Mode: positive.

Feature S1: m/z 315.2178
267.196	999	C16H27O3+
249.185	306	C16H25O2+
269.175	127	C15H25O4+
281.211	125
187.112	93
137.096	77	C9H13O+
251.165	65	C15H23O3+
81.071	65	C6H9+
95.086	61	C7H11+
268.199	58
109.102	57	C8H13+
85.065	53	C5H9O+
121.102	51	C9H13+
255.138	51
181.159	46	C12H21O+
123.081	41	C8H11O+
57.071	41	C4H9+
133.101	38
147.117	37
135.117	35
285.148	35
107.086	35
Result: Likely formula C17H30O5 ([M+H]+, ion C17H31O5+). Eluted at 10.1 min.

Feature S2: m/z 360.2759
325.238	999	C19H33O4+
293.211	721	C18H29O3+
95.086	705	C7H11+
81.071	699	C6H9+
119.086	657	C9H11+
107.086	643	C8H11+
109.102	630	C8H13+
93.070	623	C7H9+
121.102	620	C9H13+
273.185	563
291.196	563
299.163	560
133.101	550	C10H13+
329.175	522
145.101	499	C11H13+
123.081	484	C8H11O+
135.117	470	C10H15+
135.081	451	C9H11O+
301.180	442
125.096	440	C8H13O+
159.117	406	C12H15+
171.117	403	C13H15+
Result: Ion formula probably C19H38NO5+. Eluted at 10.0 min.

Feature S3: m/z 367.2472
367.246	999	C19H36NaO5+ precursor
365.230	114
268.227	69
95.086	32	C7H11+
365.361	26
109.102	21	C8H13+
81.071	21	C6H9+
93.070	20	C7H9+
107.086	20	C8H11+
121.102	19	C9H13+
335.186	18
133.101	18	C10H13+
119.086	17	C9H11+
303.159	17
147.117	16	C11H15+
307.170	16
123.081	16	C8H11O+
69.071	15	C5H9+
137.096	15	C9H13O+
135.081	15	C9H11O+
145.101	14	C11H13+
67.055	14	C5H7+
Result: Likely formula C19H36O5 ([M+Na]+, ion C19H36NaO5+). Another ion of the same compound would help confirm this. Eluted at 10.0 min.

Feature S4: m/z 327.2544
209.118	999
237.112	992
238.116	723
210.121	640
293.211	598	C18H29O3+
113.097	437	C7H13O+
294.215	428
277.217	427	C18H29O2+
95.086	411	C7H11+
85.102	395	C6H13+
109.102	369	C8H13+
139.112	364	C9H15O+
163.112	348	C11H15O+
81.071	344	C6H9+
121.102	334	C9H13+
325.236	318
125.096	307	C8H13O+
107.086	295	C8H11+
57.071	294	C4H9+
83.086	276	C6H11+
309.243	270	C19H33O3+
93.071	264	C7H9+
Result: Likely formula C19H34O4 ([M+H]+, ion C19H35O4+). Eluted at 10.0 min.

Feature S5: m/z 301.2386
283.190	999
113.096	261	C7H13O+
85.102	247	C6H13+
95.086	228	C7H11+
109.102	180	C8H13+
284.194	178
209.154	175
299.350	173
267.196	152	C16H27O3+
121.101	138	C9H13+
251.201	136	C16H27O2+
233.153	123
268.199	120
165.164	118	C12H21+
81.070	116	C6H9+
123.117	105	C9H15+
205.159	105	C14H21O+
251.164	97
107.086	96	C8H11+
83.086	96	C6H11+
163.148	90	C12H19+
57.071	88	C4H9+
Result: Ion formula probably C17H33O4+. Eluted at 10.1 min.

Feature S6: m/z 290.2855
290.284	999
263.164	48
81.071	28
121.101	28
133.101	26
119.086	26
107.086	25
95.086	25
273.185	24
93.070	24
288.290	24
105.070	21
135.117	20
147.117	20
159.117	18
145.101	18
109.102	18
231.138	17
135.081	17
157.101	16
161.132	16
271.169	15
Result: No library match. No formula scored well. By mass alone: 161.132 C12H17+, 147.117 C11H15+, 135.117 C10H15+, 133.101 C10H13+, 121.101 C9H13+, 119.086 C9H11+, 109.102 C8H13+, 107.086 C8H11+, 105.070 C8H9+, 95.086 C7H11+, 93.070 C7H9+, 81.071 C6H9+. Eluted at 10.1 min.

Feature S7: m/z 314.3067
314.305	999	C19H40NO2+ precursor
118.087	146	C5H12NO2+
58.066	72	C3H8N+
267.195	50
57.071	24	C4H9+
95.086	24	C7H11+
249.185	21
81.070	19	C6H9+
255.138	18
71.086	17	C5H11+
133.101	17	C10H13+
253.122	14
121.101	14	C9H13+
253.159	13
109.102	13	C8H13+
69.071	13	C5H9+
312.326	12
281.211	12
225.128	11
283.133	11
239.143	10
119.086	10	C9H11+
Result: Ion formula probably C19H40NO2+. Eluted at 10.1 min.

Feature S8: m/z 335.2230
335.219	999	C20H31O4+ precursor
303.194	742
271.169	516	C18H23O2+
251.164	496	C15H23O3+
95.086	357	C7H11+
107.086	321	C8H11+
81.070	316	C6H9+
109.102	294	C8H13+
119.086	287	C9H11+
305.175	283	C18H25O4+
121.101	283	C9H13+
303.159	269
133.101	268	C10H13+
161.096	264	C11H13O+
159.081	256	C11H11O+
93.070	246	C7H9+
145.101	241	C11H13+
317.211	233	C20H29O3+
69.071	223	C5H9+
131.086	211	C10H11+
243.174	209	C17H23O+
135.080	207	C9H11O+
Result: Likely formula C20H30O4 ([M+H]+, ion C20H31O4+). Eluted at 10.1 min.

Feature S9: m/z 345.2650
277.216	999	C18H29O2+
95.086	939	C7H11+
113.096	818	C7H13O+
121.102	739	C9H13+
309.242	727	C19H33O3+
85.102	598	C6H13+
81.071	572	C6H9+
139.112	519	C9H15O+
109.102	500	C8H13+
107.086	495	C8H11+
295.227	485	C18H31O3+
297.206	452	C17H29O4+
149.096	434	C10H13O+
285.149	428
285.185	392
165.128	385	C11H17O+
93.071	381	C7H9+
147.117	380	C11H15+
313.143	360
251.201	354	C16H27O2+
313.179	349
119.086	339	C9H11+
Result: Tentatively the lipid FA 18:1;O3 methyl ester (C19H36O5, [M+H]+). Eluted at 10.0 min.

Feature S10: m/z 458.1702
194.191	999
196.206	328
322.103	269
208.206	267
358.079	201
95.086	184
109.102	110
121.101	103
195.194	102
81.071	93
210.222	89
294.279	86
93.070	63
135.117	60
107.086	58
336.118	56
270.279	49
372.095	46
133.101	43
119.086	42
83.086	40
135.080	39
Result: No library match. No formula scored well. By mass alone: 135.117 C10H15+, 121.101 C9H13+, 109.102 C8H13+, 107.086 C8H11+, 95.086 C7H11+, 93.070 C7H9+, 81.071 C6H9+. Eluted at 9.9 min.

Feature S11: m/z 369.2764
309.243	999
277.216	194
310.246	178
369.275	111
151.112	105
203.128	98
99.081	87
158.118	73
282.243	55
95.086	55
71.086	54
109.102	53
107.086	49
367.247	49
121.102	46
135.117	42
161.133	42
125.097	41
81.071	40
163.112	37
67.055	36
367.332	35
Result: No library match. Formula candidates: C20H37N2O4+, score 0.59. The first would be C20H36N2O4 as [M+H]+. Assuming C20H37N2O4+: peaks explained: 309.243 C19H33O3+, 282.243 C17H32NO2+, 277.216 C18H29O2+, 203.128 C10H19O4+, 161.133 C12H17+, 158.118 C8H16NO2+, 151.112 C10H15O+, 135.117 C10H15+, 125.097 C8H13O+, 121.102 C9H13+, 109.102 C8H13+, 107.086 C8H11+, 99.081 C6H11O+, 95.086 C7H11+, 81.071 C6H9+, 71.086 C5H11+. Eluted at 10.0 min.

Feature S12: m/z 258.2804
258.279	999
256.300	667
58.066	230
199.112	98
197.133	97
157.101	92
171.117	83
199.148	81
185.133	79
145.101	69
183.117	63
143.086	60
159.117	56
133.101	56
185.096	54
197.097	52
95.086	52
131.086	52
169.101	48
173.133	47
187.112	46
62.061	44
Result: Ion formula probably C16H36NO+. Eluted at 10.0 min.

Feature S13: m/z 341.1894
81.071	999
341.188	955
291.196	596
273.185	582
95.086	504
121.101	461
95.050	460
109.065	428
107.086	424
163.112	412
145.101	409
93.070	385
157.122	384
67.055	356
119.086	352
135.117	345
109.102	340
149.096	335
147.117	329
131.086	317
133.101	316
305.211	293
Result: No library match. Formula candidates: C18H30O4P+, score 0.52. The first would be C18H29O4P as [M+H]+. Assuming C18H30O4P+: peaks explained: 163.112 C11H15O+, 149.096 C10H13O+, 147.117 C11H15+, 145.101 C11H13+, 135.117 C10H15+, 133.101 C10H13+, 131.086 C10H11+, 121.101 C9H13+, 119.086 C9H11+, 109.102 C8H13+, 109.065 C7H9O+, 107.086 C8H11+, 95.086 C7H11+, 95.050 C6H7O+, 93.070 C7H9+, 81.071 C6H9+, 67.055 C5H7+. Eluted at 10.1 min.

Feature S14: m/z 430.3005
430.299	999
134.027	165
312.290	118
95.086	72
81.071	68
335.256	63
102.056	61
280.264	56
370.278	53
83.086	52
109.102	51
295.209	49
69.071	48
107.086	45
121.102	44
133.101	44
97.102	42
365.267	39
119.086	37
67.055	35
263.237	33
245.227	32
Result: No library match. Formula candidates: C23H44NO4S+, score 0.65. The first would be C23H43NO4S as [M+H]+. Assuming C23H44NO4S+: assigned ions: 370.278 C21H40NO2S+, 312.290 C19H38NO2+, 295.209 C18H31OS+, 280.264 C18H34NO+, 263.237 C18H31O+, 245.227 C18H29+, 134.027 C4H8NO2S+, 133.101 C10H13+, 121.102 C9H13+, 119.086 C9H11+, 109.102 C8H13+, 107.086 C8H11+, 102.056 C4H8NO2+, 97.102 C7H13+, 95.086 C7H11+, 83.086 C6H11+, 81.071 C6H9+, 69.071 C5H9+, 67.055 C5H7+. Mass differences fit C2H4O2 to 370.278. Eluted at 10.1 min.

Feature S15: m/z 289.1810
289.180	999	C18H25O3+ precursor
287.164	220
145.101	195	C11H13+
271.170	194	C18H23O2+
133.101	171	C10H13+
95.086	170	C7H11+
119.086	169	C9H11+
287.201	167
107.086	166	C8H11+
93.070	161	C7H9+
81.071	155	C6H9+
121.101	153	C9H13+
159.117	151	C12H15+
105.070	139	C8H9+
147.117	136	C11H15+
131.086	134	C10H11+
171.117	132	C13H15+
157.101	130	C12H13+
229.122	124	C15H17O2+
173.133	123	C13H17+
161.133	111	C12H17+
109.102	110	C8H13+
Result: The ion is C18H25O3+. Eluted at 10.1 min.

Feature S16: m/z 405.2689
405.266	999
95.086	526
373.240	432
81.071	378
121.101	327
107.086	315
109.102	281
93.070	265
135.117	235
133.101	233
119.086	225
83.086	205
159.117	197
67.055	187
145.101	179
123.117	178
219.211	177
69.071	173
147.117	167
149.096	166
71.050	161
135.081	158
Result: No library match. Formula candidates: C21H41O5S+, score 0.31. By mass alone: 159.117 C12H15+, 147.117 C11H15+, 145.101 C11H13+, 135.117 C10H15+, 133.101 C10H13+, 123.117 C9H15+, 121.101 C9H13+, 119.086 C9H11+, 109.102 C8H13+, 107.086 C8H11+, 95.086 C7H11+, 93.070 C7H9+, 83.086 C6H11+, 81.071 C6H9+, 71.050 C4H7O+, 69.071 C5H9+, 67.055 C5H7+. Eluted at 10.1 min.

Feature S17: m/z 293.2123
293.211	999	C18H29O3+ precursor
277.216	360
109.102	347	C8H13+
95.086	341	C7H11+
81.071	333	C6H9+
275.201	309	C18H27O2+
107.086	259	C8H11+
121.101	245	C9H13+
93.070	241	C7H9+
133.101	221	C10H13+
67.055	220	C5H7+
165.128	199	C11H17O+
163.112	193	C11H15O+
147.117	191	C11H15+
119.086	186	C9H11+
291.195	177
149.096	172	C10H13O+
135.117	168	C10H15+
151.112	165	C10H15O+
145.101	164	C11H13+
137.096	157	C9H13O+
69.071	154	C5H9+
Result: The ion is C18H29O3+. Likely class: Fatty Acyls. Eluted at 9.9 min.

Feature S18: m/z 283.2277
109.102	999	C8H13+
95.086	973	C7H11+
165.164	819	C12H21+
71.086	805	C5H11+
123.117	772	C9H15+
163.148	731	C12H19+
205.159	636	C14H21O+
135.081	606	C9H11O+
233.154	560
209.154	554	C13H21O2+
107.086	467	C8H11+
85.102	432	C6H13+
251.164	432
153.091	417	C9H13O2+
57.071	414	C4H9+
135.117	386	C10H15+
195.102	362
121.101	344	C9H13+
151.148	343	C11H19+
139.075	341	C8H11O2+
191.143	327
97.102	322	C7H13+
Result: Ion formula probably C17H31O3+. Eluted at 10.0 min.

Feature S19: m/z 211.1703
209.118	999
211.169	378	C13H23O2+ precursor
57.071	292	C4H9+
95.086	288	C7H11+
109.102	248	C8H13+
153.055	228
209.133	224
81.071	221	C6H9+
111.044	216	C6H7O2+
209.154	190
107.086	183	C8H11+
181.123	182	C11H17O2+
183.117	180
83.050	174	C5H7O+
169.101	164
69.071	158	C5H9+
181.086	153
135.117	148	C10H15+
93.070	139	C7H9+
67.055	134	C5H7+
121.102	133	C9H13+
191.107	133
Result: Likely formula C13H22O2 ([M+H]+, ion C13H23O2+). Eluted at 10.0 min.

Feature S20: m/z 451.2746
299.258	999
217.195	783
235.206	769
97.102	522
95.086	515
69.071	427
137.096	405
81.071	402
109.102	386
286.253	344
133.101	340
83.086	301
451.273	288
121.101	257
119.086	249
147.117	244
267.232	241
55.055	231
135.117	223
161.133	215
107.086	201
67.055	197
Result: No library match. No formula scored well. By mass alone: 161.133 C12H17+, 147.117 C11H15+, 135.117 C10H15+, 133.101 C10H13+, 121.101 C9H13+, 119.086 C9H11+, 109.102 C8H13+, 107.086 C8H11+, 97.102 C7H13+, 95.086 C7H11+, 83.086 C6H11+, 81.071 C6H9+, 69.071 C5H9+, 67.055 C5H7+, 55.055 C4H7+. Eluted at 10.1 min.

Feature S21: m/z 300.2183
298.347	999
283.190	737	C16H27O4+
235.169	225	C15H23O2+
284.295	200
186.222	175	C12H28N+
95.086	136	C7H11+
109.102	119	C8H13+
71.086	108	C5H11+
60.045	103
284.194	102
81.071	95	C6H9+
267.195	84
253.180	81	C15H25O3+
57.071	81	C4H9+
83.086	80	C6H11+
165.164	79	C12H21+
233.154	77	C15H21O2+
298.313	75
69.071	75	C5H9+
107.086	74	C8H11+
133.101	73	C10H13+
189.164	70	C14H21+
Result: Likely formula C16H26O4 ([M+NH4]+, ion C16H30NO4+). Eluted at 10.0 min.

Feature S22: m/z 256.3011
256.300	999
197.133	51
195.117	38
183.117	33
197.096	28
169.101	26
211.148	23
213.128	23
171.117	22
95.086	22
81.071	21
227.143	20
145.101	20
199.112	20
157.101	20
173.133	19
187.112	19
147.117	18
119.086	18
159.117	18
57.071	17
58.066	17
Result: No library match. No formula scored well. By mass alone: 58.066 C3H8N+, 57.071 C4H9+. Eluted at 10.0 min.

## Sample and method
Listed for the study as a whole: Synechococcus, environmental samples
Acquired on: Q Exactive HF-X
Preparation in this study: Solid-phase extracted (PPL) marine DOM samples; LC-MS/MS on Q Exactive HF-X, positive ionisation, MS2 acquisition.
Method: positive mode, MS2, Q Exactive HF-X
Title: DOM Interlab-LCMS 2021 - lab 18
Accession: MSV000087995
